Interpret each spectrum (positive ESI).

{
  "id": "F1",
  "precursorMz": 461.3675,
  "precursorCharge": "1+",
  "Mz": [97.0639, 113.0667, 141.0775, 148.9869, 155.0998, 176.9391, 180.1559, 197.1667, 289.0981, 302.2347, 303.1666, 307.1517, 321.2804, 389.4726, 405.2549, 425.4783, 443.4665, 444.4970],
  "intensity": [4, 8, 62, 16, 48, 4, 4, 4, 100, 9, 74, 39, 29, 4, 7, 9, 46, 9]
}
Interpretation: Composition C29H49O4+; not identified further. A better scan would help confirm this. Much of the strong signal is not assigned to this ion. RT 3862 s.

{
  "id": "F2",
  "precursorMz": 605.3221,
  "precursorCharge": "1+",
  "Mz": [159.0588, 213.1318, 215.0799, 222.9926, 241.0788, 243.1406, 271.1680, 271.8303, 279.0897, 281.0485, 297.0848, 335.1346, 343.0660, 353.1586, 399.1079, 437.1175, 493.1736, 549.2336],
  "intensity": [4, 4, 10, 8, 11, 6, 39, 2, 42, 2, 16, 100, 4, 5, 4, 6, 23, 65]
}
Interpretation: Composition C33H51O6P2+; not identified further. A better scan would help confirm this. RT 3864 s.

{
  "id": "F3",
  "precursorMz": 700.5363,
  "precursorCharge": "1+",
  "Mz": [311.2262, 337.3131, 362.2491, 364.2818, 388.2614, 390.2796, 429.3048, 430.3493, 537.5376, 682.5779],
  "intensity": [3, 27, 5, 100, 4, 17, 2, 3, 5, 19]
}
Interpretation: Composition C39H75NO7P+; not identified further. Likely class: Glycerophospholipids. A better scan would help confirm this. Confidence 0.97. RT 3866 s.
Peak formulas, by exact mass: m/z 337.3131 C22H41O2+ | m/z 390.2796 C20H41NO4P+

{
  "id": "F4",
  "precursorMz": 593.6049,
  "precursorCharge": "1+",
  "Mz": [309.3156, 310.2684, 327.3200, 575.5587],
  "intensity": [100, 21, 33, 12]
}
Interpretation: [M+H]+ of C38H76N2O2; probably CCCCCCCCCCCCCCCCCC(=O)NCCNC(=O)CCCCCCCCCCCCCCCCC or a near isomer. Likely class: Fatty Acyls. A better scan would help confirm this. Confidence 0.71. RT 3868 s.
Peak formulas, by exact mass: m/z 309.3156 C21H41O+
Chance of each structure for C38H76N2O2 [M+H]+: CCCCCCCCCCCCCCCCCC(=O)NCCNC(=O)CCCCCCCCCCCCCCCCC 71% | not listed 29%

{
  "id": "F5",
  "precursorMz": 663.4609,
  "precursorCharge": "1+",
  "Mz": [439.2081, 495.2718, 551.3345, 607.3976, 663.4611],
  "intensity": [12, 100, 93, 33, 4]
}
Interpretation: [M+H]+ of C42H63O4P, probably Tris(2,4-di-tert-butylphenyl)phosphate, CC(C)(C)c1ccc(OP(=O)(Oc2ccc(C(C)(C)C)cc2C(C)(C)C)Oc2ccc(C(C)(C)C)cc2C(C)(C)C)c(C(C)(C)C)c1. Likely class: Organic phosphoric acids and derivatives. Confidence 0.80. RT 3877 s.
Peak formulas, by exact mass: m/z 439.2081 C26H32O4P+ | m/z 495.2718 C30H40O4P+ | m/z 551.3345 C34H48O4P+ | m/z 607.3976 C38H56O4P+ loss of C4H8 | m/z 663.4611 C42H64O4P+ precursor
Chance of each structure for C42H63O4P [M+H]+: Tris(2,4-di-tert-butylphenyl)phosphate, CC(C)(C)c1ccc(OP(=O)(Oc2ccc(C(C)(C)C)cc2C(C)(C)C)Oc2ccc(C(C)(C)C)cc2C(C)(C)C)c(C(C)(C)C)c1 80% | tris(3,5-ditert-butylphenyl) phosphate, CC(C)(C)c1cc(OP(=O)(Oc2cc(C(C)(C)C)cc(C(C)(C)C)c2)Oc2cc(C(C)(C)C)cc(C(C)(C)C)c2)cc(C(C)(C)C)c1 4% | not listed 16%

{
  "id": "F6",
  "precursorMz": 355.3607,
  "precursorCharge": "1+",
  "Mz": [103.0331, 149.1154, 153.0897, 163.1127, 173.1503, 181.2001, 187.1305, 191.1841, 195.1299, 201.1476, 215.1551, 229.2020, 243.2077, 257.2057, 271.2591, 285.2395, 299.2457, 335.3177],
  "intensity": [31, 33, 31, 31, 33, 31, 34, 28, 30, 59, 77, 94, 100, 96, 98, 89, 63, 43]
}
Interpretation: Composition C23H47O2+; not identified further. A better scan would help confirm this. Much of the strong signal is not assigned to this ion. RT 3878 s.

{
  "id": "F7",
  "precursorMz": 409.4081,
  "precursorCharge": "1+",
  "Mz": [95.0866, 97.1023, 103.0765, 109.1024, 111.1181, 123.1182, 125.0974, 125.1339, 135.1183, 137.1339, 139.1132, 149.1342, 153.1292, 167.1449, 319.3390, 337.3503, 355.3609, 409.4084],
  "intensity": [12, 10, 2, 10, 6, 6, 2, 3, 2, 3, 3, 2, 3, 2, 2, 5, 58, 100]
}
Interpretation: Ranked ion formulas (unconfirmed): C27H53O2+ 0.53. If right, neutral C27H52O2, [M+H]+. Under C27H53O2+: main product ions: 355.3609 C23H47O2+, 337.3503 C23H45O+, 153.1292 C10H17O+, 139.1132 C9H15O+, 137.1339 C10H17+, 135.1183 C10H15+, 125.1339 C9H17+, 123.1182 C9H15+, 111.1181 C8H15+, 109.1024 C8H13+, 103.0765 C5H11O2+, 97.1023 C7H13+, 95.0866 C7H11+. RT 3878 s.

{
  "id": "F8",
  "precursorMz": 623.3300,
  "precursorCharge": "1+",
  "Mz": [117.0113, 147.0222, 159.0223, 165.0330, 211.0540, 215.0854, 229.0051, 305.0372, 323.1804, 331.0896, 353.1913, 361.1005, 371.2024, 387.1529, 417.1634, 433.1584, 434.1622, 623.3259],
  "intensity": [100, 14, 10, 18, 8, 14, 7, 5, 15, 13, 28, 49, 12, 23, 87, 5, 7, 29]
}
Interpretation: Ranked ion formulas (unconfirmed): C33H53O7P2+ 0.19. RT 3883 s.

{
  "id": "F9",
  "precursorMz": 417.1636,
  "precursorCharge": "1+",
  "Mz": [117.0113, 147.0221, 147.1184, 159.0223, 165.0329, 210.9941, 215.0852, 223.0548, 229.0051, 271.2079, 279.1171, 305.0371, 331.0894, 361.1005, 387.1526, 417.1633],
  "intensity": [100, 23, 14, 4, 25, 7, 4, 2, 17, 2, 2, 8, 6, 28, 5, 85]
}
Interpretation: [M+H]+ of C19H30O6P2; a weak lead is CC(C)(C)c1ccc(OP2OCC3(COP(O)OC3)CO2)c(C(C)(C)C)c1 or something close to it. Confidence 0.52. RT 3894 s.
Peak formulas, by exact mass: m/z 147.0221 C5H8O3P+ | m/z 147.1184 C11H15+ | m/z 159.0223 C6H8O3P+ | m/z 210.9941 C5H9O5P2+ | m/z 215.0852 C10H16O3P+ | m/z 305.0371 C11H15O6P2+ | m/z 331.0894 C14H21O5P2+ loss of C5H10O | m/z 361.1005 C15H23O6P2+ loss of C4H8 | m/z 387.1526 C18H29O5P2+ loss of CH2O | m/z 417.1633 C19H31O6P2+ precursor
Chance of each structure for C19H30O6P2 [M+H]+: CC(C)(C)c1ccc(OP2OCC3(COP(O)OC3)CO2)c(C(C)(C)C)c1 35% | CC(C)(C)c1cccc(C(C)(C)C)c1OP1OCC2(COP(O)OC2)CO1 (in silico) 3% | not listed 62%

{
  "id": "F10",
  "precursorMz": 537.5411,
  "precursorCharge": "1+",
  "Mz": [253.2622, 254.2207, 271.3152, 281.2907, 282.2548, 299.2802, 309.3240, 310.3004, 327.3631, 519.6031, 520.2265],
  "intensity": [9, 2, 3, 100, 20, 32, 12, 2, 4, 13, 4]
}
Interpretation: Composition C34H69N2O2+; not identified further. A better scan would help confirm this. Much of the strong signal is not assigned to this ion. RT 3911 s.

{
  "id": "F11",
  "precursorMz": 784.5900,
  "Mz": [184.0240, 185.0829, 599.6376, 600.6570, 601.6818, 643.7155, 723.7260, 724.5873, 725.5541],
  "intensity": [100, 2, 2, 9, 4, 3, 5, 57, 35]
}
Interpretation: Probably PC 34:0, C42H84NO8P, as [M+Na]+. This ion alone may not settle the call. Confidence 0.76. RT 3914 s.

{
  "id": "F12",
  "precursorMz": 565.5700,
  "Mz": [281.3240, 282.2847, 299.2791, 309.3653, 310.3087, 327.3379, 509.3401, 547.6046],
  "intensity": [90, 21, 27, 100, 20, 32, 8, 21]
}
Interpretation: Composition C36H73N2O2+; not identified further. A better scan would help confirm this. Confidence 0.98. RT 3918 s.
Peak formulas, by exact mass: m/z 281.3240 C20H41+ | m/z 282.2847 C18H36NO+ | m/z 299.2791 C22H35+ | m/z 327.3379 C20H43N2O+

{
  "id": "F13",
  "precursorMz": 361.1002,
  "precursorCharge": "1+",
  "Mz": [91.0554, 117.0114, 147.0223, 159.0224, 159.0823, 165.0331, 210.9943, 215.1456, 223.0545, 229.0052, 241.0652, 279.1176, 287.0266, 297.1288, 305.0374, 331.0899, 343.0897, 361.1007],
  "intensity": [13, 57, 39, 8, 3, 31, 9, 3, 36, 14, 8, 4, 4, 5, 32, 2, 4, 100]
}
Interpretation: Likely calcium adduct ion: CaC17H21O6+. Confidence 0.58. RT 3918 s.

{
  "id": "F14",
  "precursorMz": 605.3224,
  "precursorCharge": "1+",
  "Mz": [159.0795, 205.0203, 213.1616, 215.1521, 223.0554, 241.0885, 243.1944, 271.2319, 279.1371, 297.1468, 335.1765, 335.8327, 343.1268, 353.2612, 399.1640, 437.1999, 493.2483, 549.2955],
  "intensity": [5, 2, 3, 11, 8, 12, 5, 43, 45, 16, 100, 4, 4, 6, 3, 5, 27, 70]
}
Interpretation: [M+H]+ of C33H50O6P2, probably Bis (2,4-di-tert-butylphenyl) pentaerythritol diphosphite, CC(C)(C)c1ccc(OP2OCC3(CO2)COP(Oc2ccc(C(C)(C)C)cc2C(C)(C)C)OC3)c(C(C)(C)C)c1. Likely class: Benzene and substituted derivatives. A better scan would help confirm this. Confidence 0.73. RT 3925 s.
Peak formulas, by exact mass: m/z 271.2319 C16H31O3+ | m/z 549.2955 C30H47O5P2+ loss of C3H4O
Chance of each structure for C33H50O6P2 [M+H]+: Bis (2,4-di-tert-butylphenyl) pentaerythritol diphosphite, CC(C)(C)c1ccc(OP2OCC3(CO2)COP(Oc2ccc(C(C)(C)C)cc2C(C)(C)C)OC3)c(C(C)(C)C)c1 73% | not listed 27%

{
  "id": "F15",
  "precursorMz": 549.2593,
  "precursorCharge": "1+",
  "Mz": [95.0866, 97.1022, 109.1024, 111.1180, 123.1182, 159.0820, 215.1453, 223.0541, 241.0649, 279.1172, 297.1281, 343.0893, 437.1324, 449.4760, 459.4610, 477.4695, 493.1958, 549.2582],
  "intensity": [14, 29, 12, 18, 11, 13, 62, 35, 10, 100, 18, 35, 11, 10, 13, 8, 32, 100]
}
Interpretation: Likely formula C29H42O6P2 ([M+H]+, ion C29H43O6P2+). Confidence 0.81. RT 3926 s.
Peak formulas, by exact mass: m/z 95.0866 C7H11+ | m/z 97.1022 C7H13+ | m/z 109.1024 C8H13+ | m/z 111.1180 C8H15+ | m/z 123.1182 C9H15+ | m/z 159.0820 C11H11O+ | m/z 215.1453 C15H19O+ | m/z 343.0893 C15H21O5P2+ | m/z 437.1324 C21H27O6P2+ | m/z 493.1958 C25H35O6P2+ loss of C4H8 | m/z 549.2582 C29H43O6P2+ precursor
Chance of each structure for C29H42O6P2 [M+H]+: CC(C)(C)c1ccc(OP2OCC3(CO2)COP(Oc2ccc(C(C)(C)C)cc2C(C)(C)C)OC3)cc1 29% | CC(C)(C)c1ccc(OP2OCC3(COP(Oc4ccccc4C(C)(C)C)OC3)CO2)c(C(C)(C)C)c1 15% | not listed 56%

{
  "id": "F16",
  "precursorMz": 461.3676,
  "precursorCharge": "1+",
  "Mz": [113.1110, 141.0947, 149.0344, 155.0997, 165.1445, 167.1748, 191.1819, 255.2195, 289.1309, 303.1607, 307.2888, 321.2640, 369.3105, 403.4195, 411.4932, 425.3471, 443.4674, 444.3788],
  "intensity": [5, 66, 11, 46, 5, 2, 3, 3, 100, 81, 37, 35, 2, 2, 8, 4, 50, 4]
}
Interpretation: Tentative composition C29H49O4+. A better scan would help confirm this. Much of the strong signal is not assigned to this ion. RT 3929 s.

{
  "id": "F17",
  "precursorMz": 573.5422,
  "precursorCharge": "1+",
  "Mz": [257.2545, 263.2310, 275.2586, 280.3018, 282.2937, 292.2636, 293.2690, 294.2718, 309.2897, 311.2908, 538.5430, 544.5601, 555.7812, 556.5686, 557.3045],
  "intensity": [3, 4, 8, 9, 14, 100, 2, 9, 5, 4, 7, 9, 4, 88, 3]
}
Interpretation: Likely formula C37H68N2O2 ([M+H]+, ion C37H69N2O2+). Likely class: Fatty Acyls. A better scan would help confirm this. Confidence 0.87. RT 3937 s.
Peak formulas, by exact mass: m/z 280.3018 C19H38N+ | m/z 292.2636 C19H34NO+
Chance of each structure for C37H68N2O2 [M+H]+: CCCCCC=CCC=CCCCCCCCC(=O)NCNC(=O)CCCCCCCC=CCCCCCCCC (in silico) 17% | not listed 83%

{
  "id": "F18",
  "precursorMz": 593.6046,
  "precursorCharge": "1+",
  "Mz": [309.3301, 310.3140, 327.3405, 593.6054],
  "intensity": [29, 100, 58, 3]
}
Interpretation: [M+H]+ of C38H76N2O2; probably CCCCCCCCCCCCCCCCCC(=O)NCCNC(=O)CCCCCCCCCCCCCCCCC or a near isomer. Likely class: Fatty Acyls. Confidence 0.75. RT 3942 s.
Peak formulas, by exact mass: m/z 309.3301 C20H41N2+ | m/z 310.3140 C20H40NO+ | m/z 327.3405 C20H43N2O+ | m/z 593.6054 C38H77N2O2+ precursor
Chance of each structure for C38H76N2O2 [M+H]+: CCCCCCCCCCCCCCCCCC(=O)NCCNC(=O)CCCCCCCCCCCCCCCCC 75% | not listed 25%

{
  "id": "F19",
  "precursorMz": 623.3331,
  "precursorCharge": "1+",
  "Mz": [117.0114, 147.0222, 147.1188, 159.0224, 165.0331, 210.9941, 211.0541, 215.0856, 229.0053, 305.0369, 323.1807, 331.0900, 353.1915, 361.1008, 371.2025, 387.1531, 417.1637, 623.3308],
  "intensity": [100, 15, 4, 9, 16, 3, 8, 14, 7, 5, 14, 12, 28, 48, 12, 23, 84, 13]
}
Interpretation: Ranked ion formulas (unconfirmed): C33H53O7P2+ 0.12. RT 3944 s.

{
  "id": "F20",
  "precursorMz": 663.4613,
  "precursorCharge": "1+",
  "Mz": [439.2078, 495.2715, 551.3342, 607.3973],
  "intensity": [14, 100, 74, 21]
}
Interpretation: [M+H]+ of C42H63O4P, probably Tris(2,4-di-tert-butylphenyl)phosphate, CC(C)(C)c1ccc(OP(=O)(Oc2ccc(C(C)(C)C)cc2C(C)(C)C)Oc2ccc(C(C)(C)C)cc2C(C)(C)C)c(C(C)(C)C)c1. Likely class: Organic phosphoric acids and derivatives. Confidence 0.80. RT 3945 s.
Peak formulas, by exact mass: m/z 439.2078 C26H32O4P+ | m/z 495.2715 C30H40O4P+ | m/z 551.3342 C34H48O4P+ | m/z 607.3973 C38H56O4P+ loss of C4H8
Chance of each structure for C42H63O4P [M+H]+: Tris(2,4-di-tert-butylphenyl)phosphate, CC(C)(C)c1ccc(OP(=O)(Oc2ccc(C(C)(C)C)cc2C(C)(C)C)Oc2ccc(C(C)(C)C)cc2C(C)(C)C)c(C(C)(C)C)c1 80% | tris(3,5-ditert-butylphenyl) phosphate, CC(C)(C)c1cc(OP(=O)(Oc2cc(C(C)(C)C)cc(C(C)(C)C)c2)Oc2cc(C(C)(C)C)cc(C(C)(C)C)c2)cc(C(C)(C)C)c1 4% | not listed 16%

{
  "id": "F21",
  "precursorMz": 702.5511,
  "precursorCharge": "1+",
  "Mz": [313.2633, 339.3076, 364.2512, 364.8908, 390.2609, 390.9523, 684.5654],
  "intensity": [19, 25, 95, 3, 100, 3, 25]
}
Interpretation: Composition C39H77NO7P+; not identified further. Likely class: Glycerophospholipids. A better scan would help confirm this. Confidence 0.97. RT 3947 s.
Peak formulas, by exact mass: m/z 339.3076 C25H39+ | m/z 364.2512 C21H34NO4+

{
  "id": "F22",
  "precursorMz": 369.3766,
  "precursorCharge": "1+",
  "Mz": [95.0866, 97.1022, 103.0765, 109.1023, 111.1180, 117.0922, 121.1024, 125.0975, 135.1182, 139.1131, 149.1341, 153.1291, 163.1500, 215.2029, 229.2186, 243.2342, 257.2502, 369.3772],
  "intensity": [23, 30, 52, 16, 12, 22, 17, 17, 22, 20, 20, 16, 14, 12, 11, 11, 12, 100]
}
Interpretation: Tentative composition C24H49O2+. Likely class: Fatty Acyls. Confidence 0.89. RT 3947 s.
Peak formulas, by exact mass: m/z 95.0866 C7H11+ | m/z 97.1022 C7H13+ | m/z 103.0765 C5H11O2+ | m/z 109.1023 C8H13+ | m/z 111.1180 C8H15+ | m/z 117.0922 C6H13O2+ | m/z 121.1024 C9H13+ | m/z 125.0975 C8H13O+ | m/z 135.1182 C10H15+ | m/z 139.1131 C9H15O+ | m/z 149.1341 C11H17+ | m/z 153.1291 C10H17O+ | m/z 163.1500 C12H19+ | m/z 215.2029 C13H27O2+ | m/z 229.2186 C14H29O2+ | m/z 243.2342 C15H31O2+ | m/z 257.2502 C16H33O2+ | m/z 369.3772 C24H49O2+ precursor

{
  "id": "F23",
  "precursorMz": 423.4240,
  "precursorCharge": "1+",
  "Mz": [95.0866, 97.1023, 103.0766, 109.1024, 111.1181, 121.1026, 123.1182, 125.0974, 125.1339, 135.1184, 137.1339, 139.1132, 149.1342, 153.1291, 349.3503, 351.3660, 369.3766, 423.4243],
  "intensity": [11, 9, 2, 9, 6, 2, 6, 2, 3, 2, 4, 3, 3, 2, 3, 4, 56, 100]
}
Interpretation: Ranked ion formulas (unconfirmed): C28H55O2+ 0.52. Under C28H55O2+: peaks explained: 369.3766 C24H49O2+, 351.3660 C24H47O+, 349.3503 C24H45O+, 153.1291 C10H17O+, 149.1342 C11H17+, 139.1132 C9H15O+, 137.1339 C10H17+, 135.1184 C10H15+, 125.1339 C9H17+, 123.1182 C9H15+, 111.1181 C8H15+, 109.1024 C8H13+, 103.0766 C5H11O2+, 97.1023 C7H13+, 95.0866 C7H11+. RT 3948 s.

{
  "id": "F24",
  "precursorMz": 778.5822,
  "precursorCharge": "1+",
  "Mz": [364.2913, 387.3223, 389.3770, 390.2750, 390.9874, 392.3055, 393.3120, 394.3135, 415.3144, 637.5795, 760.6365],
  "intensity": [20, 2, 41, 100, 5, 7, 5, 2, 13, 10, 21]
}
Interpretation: Composition C45H81NO7P+; not identified further. Likely class: Glycerophospholipids. A better scan would help confirm this. Confidence 0.94. RT 3950 s.
Peak formulas, by exact mass: m/z 364.2913 C22H38NO3+

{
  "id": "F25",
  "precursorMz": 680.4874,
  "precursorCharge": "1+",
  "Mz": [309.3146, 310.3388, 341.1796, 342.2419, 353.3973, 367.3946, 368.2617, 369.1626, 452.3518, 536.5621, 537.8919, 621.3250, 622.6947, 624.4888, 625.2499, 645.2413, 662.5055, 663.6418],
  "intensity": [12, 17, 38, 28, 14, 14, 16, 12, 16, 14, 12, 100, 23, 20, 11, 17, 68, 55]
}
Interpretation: Tentative composition C42H67NO4P+. This ion alone may not settle the call. Much of the strong signal is not assigned to this ion. RT 3954 s.

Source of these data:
Organism or sample type: Mus musculus
MS platform: LTQ Orbitrap Velos
Preparation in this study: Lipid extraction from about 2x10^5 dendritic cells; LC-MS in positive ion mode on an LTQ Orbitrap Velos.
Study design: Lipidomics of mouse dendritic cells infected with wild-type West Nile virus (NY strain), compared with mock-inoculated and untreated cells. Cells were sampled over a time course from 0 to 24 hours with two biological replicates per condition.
Sample metadata: treatment: West Nile virus wild type (WNV-NY); time: 12 h; method: lipidomics, positive mode, LTQ Orbitrap Velos; material: dendritic cells
Project: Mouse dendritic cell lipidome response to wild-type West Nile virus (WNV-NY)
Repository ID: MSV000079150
